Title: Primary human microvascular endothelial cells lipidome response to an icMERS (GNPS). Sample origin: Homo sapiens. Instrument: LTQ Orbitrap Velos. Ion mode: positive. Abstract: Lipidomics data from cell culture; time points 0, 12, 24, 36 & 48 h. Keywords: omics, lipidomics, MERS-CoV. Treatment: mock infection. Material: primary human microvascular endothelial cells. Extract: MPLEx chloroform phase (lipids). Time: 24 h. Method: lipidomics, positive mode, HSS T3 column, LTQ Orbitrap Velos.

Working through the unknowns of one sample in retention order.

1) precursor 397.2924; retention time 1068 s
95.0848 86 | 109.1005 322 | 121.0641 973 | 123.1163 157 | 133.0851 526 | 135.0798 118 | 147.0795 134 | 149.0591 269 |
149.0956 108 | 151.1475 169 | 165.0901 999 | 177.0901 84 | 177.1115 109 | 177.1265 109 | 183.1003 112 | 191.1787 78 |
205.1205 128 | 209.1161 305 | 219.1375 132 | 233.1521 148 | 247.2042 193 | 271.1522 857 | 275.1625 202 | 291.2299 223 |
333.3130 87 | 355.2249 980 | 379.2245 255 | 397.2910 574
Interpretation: Tentatively nonoxynol 4, CCCCCCCCCc1ccc(OCCOCCOCCOCCO)cc1 or a related isomer (C23H40O5, [M+H]+).
Peak formulas, by exact mass: 95.0848 C7H11+ | 109.1005 C8H13+ | 121.0641 C8H9O+ | 123.1163 C9H15+ | 135.0798 C9H11O+ | 147.0795 C10H11O+ | 149.0591 C9H9O2+ | 149.0956 C10H13O+ | 151.1475 C11H19+ | 165.0901 C10H13O2+ | 177.0901 C11H13O2+ | 177.1265 C12H17O+ | 183.1003 C10H15O3+ | 191.1787 C14H23+ | 205.1205 C13H17O2+ | 209.1161 C12H17O3+ | 247.2042 C17H27O+ | 271.1522 C14H23O5+ | 291.2299 C19H31O2+ | 397.2910 precursor
Chance of each structure for C23H40O5 [M+H]+: nonoxynol 4, CCCCCCCCCc1ccc(OCCOCCOCCOCCO)cc1 (0.08) | CCCCCCC(C)(C)c1ccc(OCCOCCOCCOCCO)cc1 (0.06) | none of these (0.86)

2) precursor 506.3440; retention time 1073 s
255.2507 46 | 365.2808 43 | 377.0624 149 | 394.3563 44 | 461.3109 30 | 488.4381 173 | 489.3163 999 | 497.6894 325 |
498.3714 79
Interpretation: Ion formula probably C29H48NO6+.
Peak formulas, by exact mass: 365.2808 C26H37O+ | 489.3163 C29H45O6+

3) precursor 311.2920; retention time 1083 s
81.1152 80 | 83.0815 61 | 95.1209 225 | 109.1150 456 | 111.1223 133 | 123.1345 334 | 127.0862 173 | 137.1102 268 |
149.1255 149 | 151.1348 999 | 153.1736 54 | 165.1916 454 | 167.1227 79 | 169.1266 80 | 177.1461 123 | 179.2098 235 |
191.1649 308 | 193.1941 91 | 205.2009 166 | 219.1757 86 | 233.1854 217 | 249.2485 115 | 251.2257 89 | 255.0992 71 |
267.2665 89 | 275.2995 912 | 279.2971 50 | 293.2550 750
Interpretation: Ion formula probably C20H39O2+. Some main peaks are unassigned, so the spectrum may be mixed.

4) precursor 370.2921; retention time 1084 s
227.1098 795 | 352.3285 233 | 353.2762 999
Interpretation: Ion formula C21H40NO4+; adduct and structure open. A better scan would help confirm this. Some main peaks are unassigned, so the spectrum may be mixed.

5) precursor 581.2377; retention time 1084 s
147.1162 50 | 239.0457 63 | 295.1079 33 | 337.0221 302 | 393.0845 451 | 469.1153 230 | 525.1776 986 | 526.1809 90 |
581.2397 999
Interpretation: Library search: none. No confident formula. Losses from the precursor: C4H8 to 525.1776. Low-mass fragments fit 147.1162 C11H15+.

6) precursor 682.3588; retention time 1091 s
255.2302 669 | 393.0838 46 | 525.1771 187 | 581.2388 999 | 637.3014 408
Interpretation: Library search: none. Tentative formulas, best first: C31H56NO15+ (score 0.68, explains 97%). If C31H56NO15+: assigned ions: 637.3014 C29H49O15+, 581.2388 C25H41O15+, 525.1771 C21H33O15+, 393.0838 C11H21O15+, 255.2302 C16H31O2+. Losses from the precursor: C2H7N to 637.3014.

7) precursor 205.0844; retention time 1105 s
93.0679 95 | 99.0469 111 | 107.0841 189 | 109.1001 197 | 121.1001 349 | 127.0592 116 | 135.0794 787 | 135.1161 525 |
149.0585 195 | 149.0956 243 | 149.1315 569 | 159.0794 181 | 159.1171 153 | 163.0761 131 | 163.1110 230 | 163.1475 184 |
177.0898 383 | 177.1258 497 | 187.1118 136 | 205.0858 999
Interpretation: Ion formula C12H13O3+; adduct and structure open.

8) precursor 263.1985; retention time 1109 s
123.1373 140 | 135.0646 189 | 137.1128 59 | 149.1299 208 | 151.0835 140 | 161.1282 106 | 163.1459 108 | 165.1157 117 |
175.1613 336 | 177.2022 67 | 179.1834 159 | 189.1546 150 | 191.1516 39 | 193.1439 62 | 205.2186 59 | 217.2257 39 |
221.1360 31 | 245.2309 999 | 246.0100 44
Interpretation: Ion formula C17H27O2+; adduct and structure open. A better scan would help confirm this. Some main peaks are unassigned, so the spectrum may be mixed.
